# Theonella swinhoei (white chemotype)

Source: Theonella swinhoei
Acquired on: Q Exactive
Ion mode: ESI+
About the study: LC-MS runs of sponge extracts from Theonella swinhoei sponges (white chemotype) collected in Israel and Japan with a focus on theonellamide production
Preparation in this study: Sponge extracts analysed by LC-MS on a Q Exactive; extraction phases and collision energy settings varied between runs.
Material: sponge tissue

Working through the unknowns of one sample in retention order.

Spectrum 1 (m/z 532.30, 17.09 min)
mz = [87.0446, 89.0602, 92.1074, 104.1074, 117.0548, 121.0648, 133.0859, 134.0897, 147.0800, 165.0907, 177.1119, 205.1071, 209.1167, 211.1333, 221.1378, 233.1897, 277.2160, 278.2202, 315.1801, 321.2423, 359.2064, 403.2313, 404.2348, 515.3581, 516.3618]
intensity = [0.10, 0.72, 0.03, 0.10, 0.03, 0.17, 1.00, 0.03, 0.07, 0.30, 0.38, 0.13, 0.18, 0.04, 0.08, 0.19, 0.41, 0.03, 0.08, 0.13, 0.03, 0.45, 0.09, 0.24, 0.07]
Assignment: Low-mass fragments fit 121.0648 C8H9O+, 104.1074 C5H14NO+, 89.0602 C4H9O2+, 87.0446 C4H7O2+. Often a marker: 89.0602 (polyethylene glycol unit); isomers are possible.

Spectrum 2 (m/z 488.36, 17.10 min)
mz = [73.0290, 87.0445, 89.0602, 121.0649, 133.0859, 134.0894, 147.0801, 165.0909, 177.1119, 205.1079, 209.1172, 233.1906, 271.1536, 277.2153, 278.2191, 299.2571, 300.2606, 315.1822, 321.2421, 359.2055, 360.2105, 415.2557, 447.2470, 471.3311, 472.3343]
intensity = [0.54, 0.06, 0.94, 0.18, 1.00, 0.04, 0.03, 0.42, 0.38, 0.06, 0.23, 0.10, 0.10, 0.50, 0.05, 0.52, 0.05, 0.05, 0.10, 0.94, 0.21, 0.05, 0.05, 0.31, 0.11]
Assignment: Low-mass fragments fit 133.0859 C6H13O3+, 121.0649 C8H9O+, 89.0602 C4H9O2+, 87.0445 C4H7O2+, 73.0290 C3H5O2+. Often a marker: 133.0859 (polyethylene glycol unit), 89.0602 (polyethylene glycol unit); isomers are possible.

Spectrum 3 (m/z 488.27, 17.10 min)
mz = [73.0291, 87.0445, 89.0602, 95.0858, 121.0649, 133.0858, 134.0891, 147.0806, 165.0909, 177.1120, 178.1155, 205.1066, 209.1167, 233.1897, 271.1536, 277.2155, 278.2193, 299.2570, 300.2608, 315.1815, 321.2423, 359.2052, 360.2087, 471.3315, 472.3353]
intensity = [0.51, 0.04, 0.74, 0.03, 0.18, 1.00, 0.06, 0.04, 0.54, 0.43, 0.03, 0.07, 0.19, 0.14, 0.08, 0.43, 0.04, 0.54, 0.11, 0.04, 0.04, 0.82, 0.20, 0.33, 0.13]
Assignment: Low-mass fragments fit 121.0649 C8H9O+, 89.0602 C4H9O2+, 73.0291 C3H5O2+. Often a marker: 89.0602 (polyethylene glycol unit); isomers are possible.

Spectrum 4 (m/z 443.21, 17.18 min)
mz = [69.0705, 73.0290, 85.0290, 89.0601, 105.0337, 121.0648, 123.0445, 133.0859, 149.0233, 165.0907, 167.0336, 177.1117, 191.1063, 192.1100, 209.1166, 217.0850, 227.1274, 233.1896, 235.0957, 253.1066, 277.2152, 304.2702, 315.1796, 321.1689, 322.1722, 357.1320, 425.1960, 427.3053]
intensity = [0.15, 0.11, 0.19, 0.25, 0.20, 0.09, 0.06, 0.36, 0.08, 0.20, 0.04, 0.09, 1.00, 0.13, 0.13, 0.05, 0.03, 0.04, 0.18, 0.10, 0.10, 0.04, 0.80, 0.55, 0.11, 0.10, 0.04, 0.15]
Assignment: Reads as metal adduct ion.

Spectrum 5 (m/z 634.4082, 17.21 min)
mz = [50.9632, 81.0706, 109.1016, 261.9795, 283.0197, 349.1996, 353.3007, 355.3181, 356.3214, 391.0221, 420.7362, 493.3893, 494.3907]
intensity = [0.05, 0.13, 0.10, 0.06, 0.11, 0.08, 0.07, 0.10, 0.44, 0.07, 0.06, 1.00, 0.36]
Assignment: Low-mass fragments fit 109.1016 C8H13+, 81.0706 C6H9+.

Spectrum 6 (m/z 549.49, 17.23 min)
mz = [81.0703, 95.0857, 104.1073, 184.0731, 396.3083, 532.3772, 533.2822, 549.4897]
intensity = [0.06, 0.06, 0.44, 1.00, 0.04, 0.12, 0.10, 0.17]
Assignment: Low-mass fragments fit 104.1073 C5H14NO+, 95.0857 C7H11+, 81.0703 C6H9+. Often a marker: 104.1073 (choline); isomers are possible.

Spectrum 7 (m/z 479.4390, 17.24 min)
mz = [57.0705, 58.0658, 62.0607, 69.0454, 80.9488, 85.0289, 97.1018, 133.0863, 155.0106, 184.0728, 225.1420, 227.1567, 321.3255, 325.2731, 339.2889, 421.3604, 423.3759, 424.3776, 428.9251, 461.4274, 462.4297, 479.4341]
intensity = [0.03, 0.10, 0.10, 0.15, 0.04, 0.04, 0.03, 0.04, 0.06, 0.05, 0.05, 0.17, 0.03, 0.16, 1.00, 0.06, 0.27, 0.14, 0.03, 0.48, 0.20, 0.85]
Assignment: Low-mass fragments fit 69.0454 C3H5N2+, 62.0607 C2H8NO+, 58.0658 C3H8N+.

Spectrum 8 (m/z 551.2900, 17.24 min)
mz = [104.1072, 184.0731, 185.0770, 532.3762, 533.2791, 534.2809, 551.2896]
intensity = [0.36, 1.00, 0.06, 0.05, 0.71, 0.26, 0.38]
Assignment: Low-mass fragments fit 104.1072 C5H14NO+. Often a marker: 104.1072 (choline); isomers are possible.

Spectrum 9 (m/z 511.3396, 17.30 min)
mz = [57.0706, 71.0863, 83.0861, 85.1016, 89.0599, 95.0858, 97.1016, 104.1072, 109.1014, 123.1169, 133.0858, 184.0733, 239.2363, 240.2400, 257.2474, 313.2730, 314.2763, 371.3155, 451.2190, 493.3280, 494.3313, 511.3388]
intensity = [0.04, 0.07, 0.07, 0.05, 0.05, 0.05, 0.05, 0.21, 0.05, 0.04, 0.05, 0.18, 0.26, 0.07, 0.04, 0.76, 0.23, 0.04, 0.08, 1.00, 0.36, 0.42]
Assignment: Low-mass fragments fit 109.1014 C8H13+, 104.1072 C5H14NO+, 95.0858 C7H11+, 83.0861 C6H11+, 71.0863 C5H11+. Often a marker: 104.1072 (choline); isomers are possible.

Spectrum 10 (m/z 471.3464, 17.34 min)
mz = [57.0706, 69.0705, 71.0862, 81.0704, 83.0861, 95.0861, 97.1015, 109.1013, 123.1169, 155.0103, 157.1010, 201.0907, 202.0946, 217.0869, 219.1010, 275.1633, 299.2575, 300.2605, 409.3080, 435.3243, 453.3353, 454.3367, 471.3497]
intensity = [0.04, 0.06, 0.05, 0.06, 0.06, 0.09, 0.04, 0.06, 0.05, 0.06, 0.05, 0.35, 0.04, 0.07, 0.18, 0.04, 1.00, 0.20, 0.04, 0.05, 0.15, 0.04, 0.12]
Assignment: Low-mass fragments fit 123.1169 C9H15+, 109.1013 C8H13+, 95.0861 C7H11+, 83.0861 C6H11+, 81.0704 C6H9+, 69.0705 C5H9+.

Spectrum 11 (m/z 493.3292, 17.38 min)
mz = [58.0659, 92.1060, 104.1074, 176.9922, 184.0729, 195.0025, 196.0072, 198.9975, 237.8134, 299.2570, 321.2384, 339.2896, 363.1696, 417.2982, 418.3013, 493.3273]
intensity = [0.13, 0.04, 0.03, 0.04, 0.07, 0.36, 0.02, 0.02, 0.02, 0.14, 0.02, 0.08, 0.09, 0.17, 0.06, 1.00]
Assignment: Low-mass fragments fit 104.1074 C5H14NO+, 58.0659 C3H8N+.

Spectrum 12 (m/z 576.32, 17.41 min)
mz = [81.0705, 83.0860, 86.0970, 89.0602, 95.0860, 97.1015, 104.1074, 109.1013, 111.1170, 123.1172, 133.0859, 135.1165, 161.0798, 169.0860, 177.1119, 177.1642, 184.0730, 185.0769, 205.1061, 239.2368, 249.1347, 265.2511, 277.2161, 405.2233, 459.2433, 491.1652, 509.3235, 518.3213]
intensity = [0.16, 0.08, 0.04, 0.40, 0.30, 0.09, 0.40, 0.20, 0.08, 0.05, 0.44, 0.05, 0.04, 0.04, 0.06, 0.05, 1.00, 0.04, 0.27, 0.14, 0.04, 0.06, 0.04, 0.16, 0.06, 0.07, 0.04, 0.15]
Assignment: Low-mass fragments fit 133.0859 C6H13O3+, 123.1172 C9H15+, 111.1170 C8H15+, 109.1013 C8H13+, 104.1074 C5H14NO+, 97.1015 C7H13+, 95.0860 C7H11+, 89.0602 C4H9O2+, 83.0860 C6H11+, 81.0705 C6H9+. Often a marker: 133.0859 (polyethylene glycol unit), 104.1074 (choline), 89.0602 (polyethylene glycol unit); isomers are possible.

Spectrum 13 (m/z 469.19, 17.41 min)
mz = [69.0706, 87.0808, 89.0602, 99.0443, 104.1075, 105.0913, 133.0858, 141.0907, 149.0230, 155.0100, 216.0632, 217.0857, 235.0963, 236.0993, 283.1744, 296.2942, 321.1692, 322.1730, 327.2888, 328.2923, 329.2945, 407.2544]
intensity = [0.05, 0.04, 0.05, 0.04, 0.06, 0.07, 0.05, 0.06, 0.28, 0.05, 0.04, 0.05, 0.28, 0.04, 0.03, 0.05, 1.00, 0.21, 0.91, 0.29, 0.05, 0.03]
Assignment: Low-mass fragments fit 105.0913 C5H13O2+, 104.1075 C5H14NO+, 69.0706 C5H9+.

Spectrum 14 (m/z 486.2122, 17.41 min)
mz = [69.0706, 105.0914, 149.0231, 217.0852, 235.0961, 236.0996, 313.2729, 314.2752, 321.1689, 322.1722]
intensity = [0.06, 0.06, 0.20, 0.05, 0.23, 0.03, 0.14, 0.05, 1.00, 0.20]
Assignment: Low-mass fragments fit 105.0914 C5H13O2+, 69.0706 C5H9+.

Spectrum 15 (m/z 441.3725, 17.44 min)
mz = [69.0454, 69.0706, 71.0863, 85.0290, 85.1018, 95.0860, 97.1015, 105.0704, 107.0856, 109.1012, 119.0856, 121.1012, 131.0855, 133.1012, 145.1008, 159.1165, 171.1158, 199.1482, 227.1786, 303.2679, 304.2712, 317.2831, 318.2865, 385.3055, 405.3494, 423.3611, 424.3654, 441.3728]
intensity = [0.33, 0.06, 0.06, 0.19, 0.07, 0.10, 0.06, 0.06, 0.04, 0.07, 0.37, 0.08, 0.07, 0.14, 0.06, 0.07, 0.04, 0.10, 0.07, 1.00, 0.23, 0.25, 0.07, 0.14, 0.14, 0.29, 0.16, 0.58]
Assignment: Low-mass fragments fit 133.1012 C10H13+, 131.0855 C10H11+, 121.1012 C9H13+, 119.0856 C9H11+, 109.1012 C8H13+, 105.0704 C8H9+, 97.1015 C7H13+, 95.0860 C7H11+, 85.1018 C6H13+, 85.0290 C4H5O2+, 71.0863 C5H11+, 69.0706 C5H9+, 69.0454 C3H5N2+.

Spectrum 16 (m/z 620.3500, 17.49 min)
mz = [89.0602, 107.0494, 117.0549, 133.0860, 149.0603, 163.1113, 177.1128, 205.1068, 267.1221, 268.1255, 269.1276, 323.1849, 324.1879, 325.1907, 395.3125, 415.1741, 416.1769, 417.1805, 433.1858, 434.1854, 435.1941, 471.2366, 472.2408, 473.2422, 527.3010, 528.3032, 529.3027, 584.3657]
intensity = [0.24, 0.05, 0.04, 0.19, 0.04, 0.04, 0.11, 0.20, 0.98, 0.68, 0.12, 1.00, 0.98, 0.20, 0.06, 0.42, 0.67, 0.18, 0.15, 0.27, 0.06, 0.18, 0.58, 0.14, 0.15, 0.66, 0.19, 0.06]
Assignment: Low-mass fragments fit 133.0860 C6H13O3+, 107.0494 C7H7O+, 89.0602 C4H9O2+. Often a marker: 133.0860 (polyethylene glycol unit), 89.0602 (polyethylene glycol unit); isomers are possible.

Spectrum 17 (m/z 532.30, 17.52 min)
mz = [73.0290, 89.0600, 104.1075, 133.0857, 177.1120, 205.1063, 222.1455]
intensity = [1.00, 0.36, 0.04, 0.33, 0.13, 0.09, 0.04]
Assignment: Low-mass fragments fit 89.0600 C4H9O2+, 73.0290 C3H5O2+. Often a marker: 89.0600 (polyethylene glycol unit); isomers are possible.

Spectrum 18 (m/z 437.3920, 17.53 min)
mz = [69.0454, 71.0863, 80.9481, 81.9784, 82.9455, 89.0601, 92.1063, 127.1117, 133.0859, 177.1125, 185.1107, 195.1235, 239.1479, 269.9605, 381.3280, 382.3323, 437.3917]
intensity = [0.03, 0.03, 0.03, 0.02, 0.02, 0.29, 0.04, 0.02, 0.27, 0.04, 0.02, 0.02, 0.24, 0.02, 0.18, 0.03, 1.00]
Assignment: Low-mass fragments fit 133.0859 C6H13O3+, 127.1117 C8H15O+, 89.0601 C4H9O2+, 71.0863 C5H11+, 69.0454 C3H5N2+. Often a marker: 133.0859 (polyethylene glycol unit), 89.0601 (polyethylene glycol unit); isomers are possible.

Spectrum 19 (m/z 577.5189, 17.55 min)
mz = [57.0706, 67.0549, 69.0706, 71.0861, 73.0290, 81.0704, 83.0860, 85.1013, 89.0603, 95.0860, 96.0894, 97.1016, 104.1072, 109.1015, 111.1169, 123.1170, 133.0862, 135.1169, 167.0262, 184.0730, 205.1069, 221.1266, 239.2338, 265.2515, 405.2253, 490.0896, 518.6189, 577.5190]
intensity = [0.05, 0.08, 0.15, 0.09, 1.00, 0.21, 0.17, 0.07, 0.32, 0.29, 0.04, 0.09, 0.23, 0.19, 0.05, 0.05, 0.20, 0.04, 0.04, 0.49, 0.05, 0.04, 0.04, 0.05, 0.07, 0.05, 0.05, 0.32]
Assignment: Low-mass fragments fit 133.0862 C6H13O3+, 123.1170 C9H15+, 109.1015 C8H13+, 104.1072 C5H14NO+, 97.1016 C7H13+, 95.0860 C7H11+, 89.0603 C4H9O2+, 85.1013 C6H13+, 83.0860 C6H11+, 81.0704 C6H9+, 73.0290 C3H5O2+, 71.0861 C5H11+, 69.0706 C5H9+, 67.0549 C5H7+, 57.0706 C4H9+. Often a marker: 133.0862 (polyethylene glycol unit), 104.1072 (choline), 89.0603 (polyethylene glycol unit); isomers are possible.
